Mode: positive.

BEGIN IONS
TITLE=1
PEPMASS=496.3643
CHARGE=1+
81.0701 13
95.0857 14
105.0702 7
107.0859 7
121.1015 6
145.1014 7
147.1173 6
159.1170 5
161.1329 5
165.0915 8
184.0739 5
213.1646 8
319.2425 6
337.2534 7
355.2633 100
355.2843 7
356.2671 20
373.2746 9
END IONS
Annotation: Ion C28H50NO6+, likely [M+NH4]+ of C28H46O6; structure open. Much of the strong signal is not assigned to this ion. Retention time: 5.4 min.

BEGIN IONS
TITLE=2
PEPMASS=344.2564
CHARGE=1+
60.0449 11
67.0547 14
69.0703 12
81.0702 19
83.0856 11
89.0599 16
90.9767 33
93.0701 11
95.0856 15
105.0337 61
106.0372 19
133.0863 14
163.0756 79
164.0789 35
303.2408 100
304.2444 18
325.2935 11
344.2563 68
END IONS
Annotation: Composition C20H35NNaO2+; not identified further. Likely class: Organonitrogen compounds. Another ion of the same compound would help confirm this. Retention time: 5.6 min.

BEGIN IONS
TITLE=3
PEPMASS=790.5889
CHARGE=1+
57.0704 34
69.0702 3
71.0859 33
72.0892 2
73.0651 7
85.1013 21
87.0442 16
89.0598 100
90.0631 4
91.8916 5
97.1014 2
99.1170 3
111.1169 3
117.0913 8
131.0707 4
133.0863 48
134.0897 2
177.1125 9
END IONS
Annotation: Ion C39H84NO14+, likely [M+NH4]+ of C39H80O14; structure open. Retention time: 6.0 min.
Possible structures for C39H80O14 [M+NH4]+ (probability): 0.26 CCCCCCCCCCCCCOCCOCCOCCOCCOCCOCCOCCOCCOCCOCCOCCOCCOCCO | 0.05 CC(C)CCCCCCCCCCOCCOCCOCCOCCOCCOCCOCCOCCOCCOCCOCCOCCOCCO | 0.69 other

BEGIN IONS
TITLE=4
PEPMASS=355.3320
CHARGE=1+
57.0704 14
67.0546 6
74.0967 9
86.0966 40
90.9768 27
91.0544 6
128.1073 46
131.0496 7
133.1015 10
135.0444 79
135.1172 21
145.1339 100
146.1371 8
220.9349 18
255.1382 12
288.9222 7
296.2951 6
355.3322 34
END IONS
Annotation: Ion C21H43N2O2+, likely [M+H]+ of C21H42N2O2; structure open. Retention time: 5.7 min.
Possible structures for C21H42N2O2 [M+H]+ (probability): 0.15 CCCCCCCCCCCCCC(=O)NCCCCCNC(C)=O (in silico) | 0.85 other

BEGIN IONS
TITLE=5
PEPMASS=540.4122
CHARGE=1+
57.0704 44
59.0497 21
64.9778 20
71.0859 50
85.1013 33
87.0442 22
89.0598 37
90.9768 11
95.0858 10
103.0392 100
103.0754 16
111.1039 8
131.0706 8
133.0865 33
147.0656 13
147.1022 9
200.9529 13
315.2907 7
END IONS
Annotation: [M+NH4]+ of C27H54O9; a weak lead is CCCCCCCCCCCCCOCCOCCOCCOCCOCCOCCOCC(=O)O or something close to it. Likely class: Carboxylic acids and derivatives. Retention time: 6.0 min.
Possible structures for C27H54O9 [M+NH4]+ (probability): 0.63 CCCCCCCCCCCCCOCCOCCOCCOCCOCCOCCOCC(=O)O | 0.37 other

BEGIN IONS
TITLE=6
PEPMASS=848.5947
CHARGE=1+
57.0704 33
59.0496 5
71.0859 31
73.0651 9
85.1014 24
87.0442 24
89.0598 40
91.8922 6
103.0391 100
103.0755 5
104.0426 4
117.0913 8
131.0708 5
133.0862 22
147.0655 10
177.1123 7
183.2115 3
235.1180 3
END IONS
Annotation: Ion C41H86NO16+, likely [M+NH4]+ of C41H82O16; structure open. Likely class: Carboxylic acids and derivatives. Retention time: 6.0 min.
Possible structures for C41H82O16 [M+NH4]+ (probability): 0.09 CCCCCCCCCCCCCOCCOCCOCCOCCOCCOCCOCCOCCOCCOCCOCCOCCOCCOCC(=O)O (in silico) | 0.03 CCCCCCCCCCCCCOC(=O)COCCOCCOCCOCCOCCOCCOCCOCCOCCOCCOCCOCCOCCO (in silico) | 0.88 other

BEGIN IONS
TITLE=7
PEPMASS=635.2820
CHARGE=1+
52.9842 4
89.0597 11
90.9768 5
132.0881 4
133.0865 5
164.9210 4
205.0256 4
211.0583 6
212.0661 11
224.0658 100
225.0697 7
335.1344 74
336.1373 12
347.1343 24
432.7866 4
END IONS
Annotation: Small ions: 133.0865 C6H13O3+, 89.0597 C4H9O2+. Formula candidates: C34H44NaO10+, score 0.23. Retention time: 5.8 min.

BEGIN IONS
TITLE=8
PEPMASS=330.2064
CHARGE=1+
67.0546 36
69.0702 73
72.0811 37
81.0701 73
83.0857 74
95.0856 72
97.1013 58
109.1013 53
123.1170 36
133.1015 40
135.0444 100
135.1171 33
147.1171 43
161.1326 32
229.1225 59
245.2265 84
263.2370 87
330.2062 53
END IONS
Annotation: Ion formula probably C20H28NO3+. Retention time: 5.3 min.

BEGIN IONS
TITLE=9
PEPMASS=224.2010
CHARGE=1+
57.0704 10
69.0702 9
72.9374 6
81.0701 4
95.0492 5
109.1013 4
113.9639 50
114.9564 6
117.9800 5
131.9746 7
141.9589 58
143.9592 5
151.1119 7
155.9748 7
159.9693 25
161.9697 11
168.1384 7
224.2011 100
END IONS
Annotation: Losses from the precursor: C4H8 to 168.1384. Composition C14H26NO+; not identified further. Much of the strong signal is not assigned to this ion. Retention time: 5.2 min.

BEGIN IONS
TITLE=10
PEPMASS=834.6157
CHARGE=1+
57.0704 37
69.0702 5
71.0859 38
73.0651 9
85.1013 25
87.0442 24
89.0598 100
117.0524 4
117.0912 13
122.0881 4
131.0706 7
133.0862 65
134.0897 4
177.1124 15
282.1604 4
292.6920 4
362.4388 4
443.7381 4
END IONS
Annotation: Ion C41H88NO15+, likely [M+NH4]+ of C41H84O15; structure open. Likely class: Organooxygen compounds. Retention time: 6.0 min.
Possible structures for C41H84O15 [M+NH4]+ (probability): 0.28 CCCCCCCCCCCCCOCCOCCOCCOCCOCCOCCOCCOCCOCCOCCOCCOCCOCCOCCO | 0.06 CC(C)CCCCCCCCCCOCCOCCOCCOCCOCCOCCOCCOCCOCCOCCOCCOCCOCCOCCO | 0.66 other

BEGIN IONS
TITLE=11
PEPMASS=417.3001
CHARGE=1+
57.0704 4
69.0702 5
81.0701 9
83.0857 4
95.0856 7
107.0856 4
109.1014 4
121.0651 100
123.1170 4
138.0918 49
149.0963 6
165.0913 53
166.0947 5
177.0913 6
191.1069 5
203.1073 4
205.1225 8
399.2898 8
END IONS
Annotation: Ion formula probably C26H41O4+. Retention time: 6.0 min.

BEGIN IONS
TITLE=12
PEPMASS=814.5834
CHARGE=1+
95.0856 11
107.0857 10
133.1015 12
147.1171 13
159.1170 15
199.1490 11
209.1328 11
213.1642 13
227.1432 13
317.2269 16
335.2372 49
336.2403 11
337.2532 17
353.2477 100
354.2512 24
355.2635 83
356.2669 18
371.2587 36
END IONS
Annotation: Small ions: 159.1170 C12H15+, 147.1171 C11H15+, 133.1015 C10H13+, 107.0857 C8H11+, 95.0856 C7H11+. Retention time: 5.7 min.

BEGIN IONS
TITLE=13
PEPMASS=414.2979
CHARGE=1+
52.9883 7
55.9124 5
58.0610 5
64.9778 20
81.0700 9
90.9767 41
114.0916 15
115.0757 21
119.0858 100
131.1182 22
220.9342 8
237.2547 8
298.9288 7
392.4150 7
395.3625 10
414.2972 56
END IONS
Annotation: Ion C24H41NNaO3+, likely [M+Na]+ of C24H41NO3; structure open. Likely class: Phenols. Another ion of the same compound would help confirm this. Retention time: 5.3 min.

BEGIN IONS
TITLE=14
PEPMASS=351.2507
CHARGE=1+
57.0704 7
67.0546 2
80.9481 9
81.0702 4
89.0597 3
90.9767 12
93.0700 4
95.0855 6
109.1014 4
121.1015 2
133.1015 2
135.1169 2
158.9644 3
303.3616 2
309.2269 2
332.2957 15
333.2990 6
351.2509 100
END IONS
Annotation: Composition C19H36NaO4+; not identified further. Another ion of the same compound would help confirm this. Retention time: 5.6 min.

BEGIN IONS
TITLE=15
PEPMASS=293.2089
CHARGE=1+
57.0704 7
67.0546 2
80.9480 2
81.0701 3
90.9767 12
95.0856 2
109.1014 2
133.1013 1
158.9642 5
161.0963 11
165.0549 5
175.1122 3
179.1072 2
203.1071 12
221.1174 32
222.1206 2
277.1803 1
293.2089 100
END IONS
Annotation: Small ions: 95.0856 C7H11+, 81.0701 C6H9+, 67.0546 C5H7+, 57.0704 C4H9+. Retention time: 5.5 min.

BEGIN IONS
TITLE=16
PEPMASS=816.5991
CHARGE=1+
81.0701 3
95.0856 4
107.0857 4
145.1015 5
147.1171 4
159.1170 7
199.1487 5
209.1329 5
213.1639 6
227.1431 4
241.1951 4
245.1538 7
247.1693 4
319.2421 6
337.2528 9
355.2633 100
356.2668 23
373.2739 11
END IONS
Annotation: Tentatively CC(CCC(=O)OC1CCC2(C)C(C1)CC(O)C1C2CC(O)C2(C)C(C(C)CCC(=O)O)CCC12)C1CCC2C3C(O)CC4CC(O)CCC4(C)C3CC(O)C12C (C48H78O9, [M+NH4]+). Retention time: 5.4 min.
Possible structures for C48H78O9 [M+NH4]+ (probability): 0.51 CC(CCC(=O)OC1CCC2(C)C(C1)CC(O)C1C2CC(O)C2(C)C(C(C)CCC(=O)O)CCC12)C1CCC2C3C(O)CC4CC(O)CCC4(C)C3CC(O)C12C | 0.49 other

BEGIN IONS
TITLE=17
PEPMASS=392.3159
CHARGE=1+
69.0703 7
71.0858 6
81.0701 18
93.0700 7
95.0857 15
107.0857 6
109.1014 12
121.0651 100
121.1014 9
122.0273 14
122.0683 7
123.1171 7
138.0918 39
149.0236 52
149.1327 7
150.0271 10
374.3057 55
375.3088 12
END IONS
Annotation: Losses from the precursor: H2O to 374.3057. Ion C24H42NO3+, likely [M+H]+ of C24H41NO3; structure open. Likely class: Phenols. Retention time: 5.3 min.

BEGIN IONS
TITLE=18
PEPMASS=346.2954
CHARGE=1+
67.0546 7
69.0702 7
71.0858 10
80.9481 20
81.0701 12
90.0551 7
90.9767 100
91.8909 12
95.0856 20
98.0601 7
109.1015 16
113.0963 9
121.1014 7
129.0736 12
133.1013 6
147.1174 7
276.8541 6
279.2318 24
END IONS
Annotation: Composition C19H40NO4+; not identified further. This scan alone may not settle the call. Much of the strong signal is not assigned to this ion. Retention time: 5.6 min.

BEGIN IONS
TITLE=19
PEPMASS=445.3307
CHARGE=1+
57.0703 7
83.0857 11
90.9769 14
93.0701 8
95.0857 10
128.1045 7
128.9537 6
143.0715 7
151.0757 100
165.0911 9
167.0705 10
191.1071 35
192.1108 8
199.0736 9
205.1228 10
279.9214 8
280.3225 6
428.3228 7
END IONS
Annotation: Ion formula probably C28H45O4+. Retention time: 5.6 min.

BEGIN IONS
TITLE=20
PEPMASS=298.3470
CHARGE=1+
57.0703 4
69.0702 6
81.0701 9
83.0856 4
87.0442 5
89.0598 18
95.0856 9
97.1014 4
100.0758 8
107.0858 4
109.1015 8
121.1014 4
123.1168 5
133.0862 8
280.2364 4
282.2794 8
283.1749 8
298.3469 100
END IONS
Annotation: Ion formula probably C20H44N+. Retention time: 5.3 min.

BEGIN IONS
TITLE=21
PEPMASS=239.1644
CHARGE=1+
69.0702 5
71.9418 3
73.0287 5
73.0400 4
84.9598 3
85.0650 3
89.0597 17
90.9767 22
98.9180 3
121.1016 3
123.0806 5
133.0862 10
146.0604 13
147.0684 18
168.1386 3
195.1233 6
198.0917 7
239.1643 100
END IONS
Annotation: Composition C14H23O3+; not identified further. This scan alone may not settle the call. Retention time: 5.5 min.

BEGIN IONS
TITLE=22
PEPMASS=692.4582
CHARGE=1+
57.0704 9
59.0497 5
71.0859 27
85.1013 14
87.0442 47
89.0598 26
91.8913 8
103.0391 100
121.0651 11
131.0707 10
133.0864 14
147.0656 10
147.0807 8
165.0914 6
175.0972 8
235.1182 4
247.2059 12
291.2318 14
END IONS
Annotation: [M+NH4]+ of C35H62O12; a weak lead is CCCCCCCCCc1ccc(OCCOCCOCCOCCOCCOCCOCCOCCOCCOCC(=O)O)cc1 or something close to it. Retention time: 5.8 min.
Possible structures for C35H62O12 [M+NH4]+ (probability): 0.42 CCCCCCCCCc1ccc(OCCOCCOCCOCCOCCOCCOCCOCCOCCOCC(=O)O)cc1 | 0.06 CCC(C)CCC(CC)c1ccc(OCCOCCOCCOCCOCCOCCOCCOCCOCCOCC(=O)O)cc1 | 0.52 other

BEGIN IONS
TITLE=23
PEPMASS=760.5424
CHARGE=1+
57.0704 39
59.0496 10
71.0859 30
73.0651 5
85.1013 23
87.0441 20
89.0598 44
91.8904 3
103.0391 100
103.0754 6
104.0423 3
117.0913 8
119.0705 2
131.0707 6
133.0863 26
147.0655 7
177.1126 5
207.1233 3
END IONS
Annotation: [M+NH4]+ of C37H74O14; a weak lead is CCCCCCCCCCCCCOCCOCCOCCOCCOCCOCCOCCOCCOCCOCCOCCOCC(=O)O or something close to it. Likely class: Carboxylic acids and derivatives. Retention time: 6.0 min.
Possible structures for C37H74O14 [M+NH4]+ (probability): 0.57 CCCCCCCCCCCCCOCCOCCOCCOCCOCCOCCOCCOCCOCCOCCOCCOCC(=O)O | 0.43 other

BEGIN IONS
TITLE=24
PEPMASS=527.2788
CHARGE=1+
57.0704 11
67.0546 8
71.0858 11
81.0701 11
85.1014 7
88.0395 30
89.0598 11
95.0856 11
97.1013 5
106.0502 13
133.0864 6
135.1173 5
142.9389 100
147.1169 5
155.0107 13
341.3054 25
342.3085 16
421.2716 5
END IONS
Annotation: Small ions: 106.0502 C3H8NO3+, 95.0856 C7H11+, 89.0598 C4H9O2+, 88.0395 C3H6NO2+, 81.0701 C6H9+, 71.0858 C5H11+, 67.0546 C5H7+, 57.0704 C4H9+. Retention time: 5.9 min.

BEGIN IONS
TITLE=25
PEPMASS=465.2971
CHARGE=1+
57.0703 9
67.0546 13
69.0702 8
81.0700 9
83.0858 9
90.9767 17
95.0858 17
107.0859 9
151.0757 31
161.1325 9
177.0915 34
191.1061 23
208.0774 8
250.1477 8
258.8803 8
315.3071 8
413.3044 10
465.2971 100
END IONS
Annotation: Ion formula probably C28H42NaO4+. Another ion of the same compound would help confirm this. Retention time: 5.3 min.

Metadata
Species: Homo sapiens
Instrument: Q Exactive
Preparation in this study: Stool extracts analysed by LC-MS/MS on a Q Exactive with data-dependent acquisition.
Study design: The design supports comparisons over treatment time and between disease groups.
Sample: time: week 2; clinical group: Crohn's disease; material: feces
Dataset: Untargeted Metabolomics Samples UCSD
